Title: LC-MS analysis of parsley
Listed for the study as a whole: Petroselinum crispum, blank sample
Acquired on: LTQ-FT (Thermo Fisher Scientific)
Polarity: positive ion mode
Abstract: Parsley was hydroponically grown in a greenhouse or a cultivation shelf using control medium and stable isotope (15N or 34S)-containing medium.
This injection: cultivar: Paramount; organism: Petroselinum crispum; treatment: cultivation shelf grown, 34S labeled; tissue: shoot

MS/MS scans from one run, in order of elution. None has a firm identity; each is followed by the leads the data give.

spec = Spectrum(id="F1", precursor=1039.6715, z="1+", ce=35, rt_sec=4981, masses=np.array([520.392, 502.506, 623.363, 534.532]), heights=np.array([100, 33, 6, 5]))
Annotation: Best ion formula, uncertain: C52H101N2O14P2+. This ion alone may not settle the call. Much of the strong signal is not assigned to this ion.

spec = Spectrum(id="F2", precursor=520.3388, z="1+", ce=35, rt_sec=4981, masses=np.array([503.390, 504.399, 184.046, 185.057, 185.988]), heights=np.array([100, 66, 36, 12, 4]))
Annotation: Best ion formula, uncertain: C26H51NO7P+. A better scan would help confirm this. Much of the strong signal is not assigned to this ion.

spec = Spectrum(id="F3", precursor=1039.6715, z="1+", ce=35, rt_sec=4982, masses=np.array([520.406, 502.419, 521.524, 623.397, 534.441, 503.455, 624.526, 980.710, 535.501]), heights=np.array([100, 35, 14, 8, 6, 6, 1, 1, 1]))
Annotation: Best ion formula, uncertain: C52H101N2O14P2+. This ion alone may not settle the call. Much of the strong signal is not assigned to this ion.

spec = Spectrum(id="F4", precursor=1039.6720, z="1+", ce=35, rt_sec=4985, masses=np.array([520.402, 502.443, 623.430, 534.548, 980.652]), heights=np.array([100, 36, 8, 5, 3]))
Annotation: Best ion formula, uncertain: C52H101N2O14P2+. This ion alone may not settle the call. Much of the strong signal is not assigned to this ion.

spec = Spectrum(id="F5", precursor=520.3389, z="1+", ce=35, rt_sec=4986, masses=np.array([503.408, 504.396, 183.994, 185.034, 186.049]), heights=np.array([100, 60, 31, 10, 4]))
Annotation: Best ion formula, uncertain: C26H51NO7P+. Much of the strong signal is not assigned to this ion.

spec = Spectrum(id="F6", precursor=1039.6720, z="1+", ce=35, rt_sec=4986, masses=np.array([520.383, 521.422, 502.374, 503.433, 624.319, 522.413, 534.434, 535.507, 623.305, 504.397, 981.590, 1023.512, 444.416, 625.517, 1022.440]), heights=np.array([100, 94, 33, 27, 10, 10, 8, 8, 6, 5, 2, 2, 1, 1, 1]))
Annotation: Best ion formula, uncertain: C52H101N2O14P2+. This ion alone may not settle the call. Much of the strong signal is not assigned to this ion.

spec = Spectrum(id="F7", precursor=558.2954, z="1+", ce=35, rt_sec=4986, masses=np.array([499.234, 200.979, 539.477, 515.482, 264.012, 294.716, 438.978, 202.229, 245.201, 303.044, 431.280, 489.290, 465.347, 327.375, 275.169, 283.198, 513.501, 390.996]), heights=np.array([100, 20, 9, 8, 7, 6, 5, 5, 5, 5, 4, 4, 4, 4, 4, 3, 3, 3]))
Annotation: Best ion formula, uncertain: C26H50KNO7P+. This ion alone may not settle the call. Much of the strong signal is not assigned to this ion.

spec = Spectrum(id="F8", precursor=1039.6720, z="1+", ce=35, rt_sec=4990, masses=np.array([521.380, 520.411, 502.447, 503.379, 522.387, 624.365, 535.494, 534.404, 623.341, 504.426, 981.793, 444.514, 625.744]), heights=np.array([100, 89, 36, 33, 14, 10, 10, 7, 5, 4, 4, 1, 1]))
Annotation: Best ion formula, uncertain: C52H101N2O14P2+. This ion alone may not settle the call. Much of the strong signal is not assigned to this ion.

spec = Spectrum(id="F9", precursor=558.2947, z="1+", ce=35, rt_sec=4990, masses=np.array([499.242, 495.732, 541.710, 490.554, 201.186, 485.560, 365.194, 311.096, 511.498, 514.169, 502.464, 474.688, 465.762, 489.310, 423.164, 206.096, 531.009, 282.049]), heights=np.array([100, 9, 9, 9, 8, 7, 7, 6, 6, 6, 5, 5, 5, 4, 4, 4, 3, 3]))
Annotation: Best ion formula, uncertain: C26H50KNO7P+. This ion alone may not settle the call.

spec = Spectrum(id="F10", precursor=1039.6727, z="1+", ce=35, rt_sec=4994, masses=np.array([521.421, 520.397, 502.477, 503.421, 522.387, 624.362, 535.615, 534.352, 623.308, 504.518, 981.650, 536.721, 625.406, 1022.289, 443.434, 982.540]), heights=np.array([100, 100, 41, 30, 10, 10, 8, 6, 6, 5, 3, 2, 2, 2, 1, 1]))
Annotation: Best ion formula, uncertain: C52H101N2O14P2+. This ion alone may not settle the call. Much of the strong signal is not assigned to this ion.

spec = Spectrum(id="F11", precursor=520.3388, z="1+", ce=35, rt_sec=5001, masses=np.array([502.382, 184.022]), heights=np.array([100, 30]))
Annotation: Best ion formula, uncertain: C26H51NO7P+. A better scan would help confirm this. Much of the strong signal is not assigned to this ion.

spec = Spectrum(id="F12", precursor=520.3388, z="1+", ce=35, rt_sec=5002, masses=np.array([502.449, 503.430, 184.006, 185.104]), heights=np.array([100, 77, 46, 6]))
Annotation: Best ion formula, uncertain: C26H51NO7P+. A better scan would help confirm this. Much of the strong signal is not assigned to this ion.

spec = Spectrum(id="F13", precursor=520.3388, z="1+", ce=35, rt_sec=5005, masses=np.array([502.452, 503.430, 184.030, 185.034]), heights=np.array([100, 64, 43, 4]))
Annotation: Best ion formula, uncertain: C26H51NO7P+. A better scan would help confirm this. Much of the strong signal is not assigned to this ion.

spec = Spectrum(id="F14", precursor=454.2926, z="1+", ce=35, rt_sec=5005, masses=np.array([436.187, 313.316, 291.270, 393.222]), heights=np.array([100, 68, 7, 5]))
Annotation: Best ion formula, uncertain: C21H45NO7P+. Much of the strong signal is not assigned to this ion.

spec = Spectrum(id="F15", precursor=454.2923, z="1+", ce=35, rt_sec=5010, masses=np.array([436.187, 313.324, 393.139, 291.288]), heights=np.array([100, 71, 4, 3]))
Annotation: Best ion formula, uncertain: C21H45NO7P+. Much of the strong signal is not assigned to this ion.

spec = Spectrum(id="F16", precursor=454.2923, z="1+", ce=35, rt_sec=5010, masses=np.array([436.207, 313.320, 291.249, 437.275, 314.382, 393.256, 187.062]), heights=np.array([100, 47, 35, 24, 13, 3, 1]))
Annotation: Best ion formula, uncertain: C21H45NO7P+. A better scan would help confirm this. Much of the strong signal is not assigned to this ion.

spec = Spectrum(id="F17", precursor=907.5781, z="1+", ce=35, rt_sec=5015, masses=np.array([454.351, 313.362, 436.163, 453.747, 888.455, 889.538, 514.397, 350.349, 577.838, 647.095, 515.436, 861.901, 744.736, 628.232, 497.579, 496.152, 827.738, 845.660]), heights=np.array([100, 27, 19, 15, 13, 11, 9, 5, 4, 3, 3, 3, 3, 3, 2, 2, 2, 2]), label=["C26H48NO5+", "", "", "", "", "", "", "", "", "", "", "", "", "", "", "", "", ""])
Annotation: Tentatively the lipid LPE 16:0 (C21H44NO7P, [2M+H]+). This ion alone may not settle the call. (p = 0.67)

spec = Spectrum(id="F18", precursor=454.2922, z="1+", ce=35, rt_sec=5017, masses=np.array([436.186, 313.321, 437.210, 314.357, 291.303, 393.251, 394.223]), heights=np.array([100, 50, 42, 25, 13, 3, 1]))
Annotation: Best ion formula, uncertain: C21H45NO7P+. Much of the strong signal is not assigned to this ion.

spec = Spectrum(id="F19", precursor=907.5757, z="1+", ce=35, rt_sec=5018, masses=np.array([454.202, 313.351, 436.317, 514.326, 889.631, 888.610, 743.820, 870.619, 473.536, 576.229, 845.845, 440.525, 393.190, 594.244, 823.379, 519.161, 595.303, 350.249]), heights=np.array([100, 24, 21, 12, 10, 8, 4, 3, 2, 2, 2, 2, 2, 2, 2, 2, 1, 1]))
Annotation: Best ion formula, uncertain: C42H89N2O14P2+. This ion alone may not settle the call.

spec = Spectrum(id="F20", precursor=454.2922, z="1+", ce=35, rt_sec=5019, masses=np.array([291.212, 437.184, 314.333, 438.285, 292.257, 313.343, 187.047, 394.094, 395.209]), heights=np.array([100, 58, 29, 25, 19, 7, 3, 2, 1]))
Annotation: Best ion formula, uncertain: C21H45NO7P+. A better scan would help confirm this.

spec = Spectrum(id="F21", precursor=907.5763, z="1+", ce=35, rt_sec=5021, masses=np.array([454.154, 436.261, 313.296, 888.821, 846.112, 350.379, 514.360, 393.123, 594.208, 576.543, 808.360]), heights=np.array([100, 19, 19, 10, 4, 3, 3, 2, 2, 1, 1]), label=["", "C24H39NO4P+", "", "", "", "", "", "", "", "", ""])
Annotation: Tentatively the lipid LPE 16:0 (C21H44NO7P, [2M+H]+). This ion alone may not settle the call. (p = 0.67)

spec = Spectrum(id="F22", precursor=907.5763, z="1+", ce=35, rt_sec=5021, masses=np.array([454.225, 436.212, 393.225, 889.498]), heights=np.array([100, 17, 2, 2]), label=["", "C26H30NO5+", "", ""])
Annotation: Tentatively the lipid LPE 16:0 (C21H44NO7P, [2M+H]+). This ion alone may not settle the call. (p = 0.67)

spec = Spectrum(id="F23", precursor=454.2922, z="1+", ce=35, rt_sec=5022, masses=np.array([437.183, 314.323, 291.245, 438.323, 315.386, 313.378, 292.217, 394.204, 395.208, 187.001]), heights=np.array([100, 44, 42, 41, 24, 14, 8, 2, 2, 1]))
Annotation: Best ion formula, uncertain: C21H45NO7P+. Much of the strong signal is not assigned to this ion.

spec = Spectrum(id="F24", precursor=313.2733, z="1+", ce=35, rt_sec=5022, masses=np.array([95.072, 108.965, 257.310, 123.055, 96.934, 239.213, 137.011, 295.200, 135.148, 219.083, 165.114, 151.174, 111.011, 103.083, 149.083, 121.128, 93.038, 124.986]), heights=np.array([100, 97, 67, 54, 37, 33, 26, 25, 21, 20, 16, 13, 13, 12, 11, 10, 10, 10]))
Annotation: Best ion formula, uncertain: C19H37O3+. A better scan would help confirm this. Much of the strong signal is not assigned to this ion.

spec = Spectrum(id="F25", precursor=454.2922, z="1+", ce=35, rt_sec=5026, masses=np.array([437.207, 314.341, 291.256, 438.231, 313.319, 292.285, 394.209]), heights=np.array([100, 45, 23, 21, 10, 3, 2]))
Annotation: Best ion formula, uncertain: C21H45NO7P+. Much of the strong signal is not assigned to this ion.
